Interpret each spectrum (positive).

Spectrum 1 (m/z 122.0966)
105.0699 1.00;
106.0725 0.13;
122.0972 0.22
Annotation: The ion is C8H12N+. Likely class: Benzene and substituted derivatives. A better scan would help confirm this. Retention 768 s.
Peaks:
105.0699: C8H9+ (NH3 lost)
122.0972: precursor

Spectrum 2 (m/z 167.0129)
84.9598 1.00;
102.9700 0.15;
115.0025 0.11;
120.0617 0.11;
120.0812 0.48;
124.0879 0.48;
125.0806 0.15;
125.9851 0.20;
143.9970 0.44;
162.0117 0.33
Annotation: Reads as inorganic or metal-containing ion. Retention 771 s.

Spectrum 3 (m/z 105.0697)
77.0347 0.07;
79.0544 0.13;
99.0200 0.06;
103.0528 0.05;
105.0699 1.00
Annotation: Tentative composition C8H9+. Retention 771 s.

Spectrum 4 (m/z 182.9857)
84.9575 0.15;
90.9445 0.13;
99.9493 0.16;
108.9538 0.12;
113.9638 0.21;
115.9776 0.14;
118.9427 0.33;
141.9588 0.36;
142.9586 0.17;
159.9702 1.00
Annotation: Reads as inorganic or metal-containing ion. Retention 777 s.

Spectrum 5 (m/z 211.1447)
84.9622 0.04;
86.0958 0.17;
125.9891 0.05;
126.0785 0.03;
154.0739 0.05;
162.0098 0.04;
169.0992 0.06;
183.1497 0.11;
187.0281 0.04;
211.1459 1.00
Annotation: Losses from the precursor: CO to 183.1497. By mass alone: 86.0958 C5H12N+. No confident formula. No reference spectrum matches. Retention 779 s.

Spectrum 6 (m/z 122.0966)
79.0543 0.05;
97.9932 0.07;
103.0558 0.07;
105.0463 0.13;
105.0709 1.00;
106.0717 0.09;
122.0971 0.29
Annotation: The ion is C8H12N+. A better scan would help confirm this. Retention 780 s.

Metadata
Sample origin: Escherichia coli
Instrument: maXis 4G
Preparation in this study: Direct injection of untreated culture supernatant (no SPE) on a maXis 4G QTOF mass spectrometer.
Sample: extract: untreated, no SPE; setting: American Gut bloom isolates; material: culture supernatant; method: direct injection, maXis 4G
Data set: AMG Bloom Attack untreated supernatant
Keywords: bloom, bacteria, cultures
Repository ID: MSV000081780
